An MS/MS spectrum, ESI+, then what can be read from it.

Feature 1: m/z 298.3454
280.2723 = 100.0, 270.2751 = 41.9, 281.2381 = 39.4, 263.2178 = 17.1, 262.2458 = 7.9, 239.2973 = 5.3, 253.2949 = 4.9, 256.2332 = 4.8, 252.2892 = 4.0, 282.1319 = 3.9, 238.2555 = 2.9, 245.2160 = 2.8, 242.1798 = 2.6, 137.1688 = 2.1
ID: Tentative composition C20H44N+. This scan alone may not settle the call. Retention time: 984 s.

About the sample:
Organism or sample type: Homo sapiens
MS platform: LTQ Orbitrap Velos
Run details: material: primary human microvascular endothelial cells; method: lipidomics, positive mode, HSS T3 column, LTQ Orbitrap Velos; extract: MPLEx chloroform phase (lipids); time: 24 h; treatment: icMERS-CoV infection
Title: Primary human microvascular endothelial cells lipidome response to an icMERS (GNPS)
Keywords: omics, lipidomics, MERS-CoV
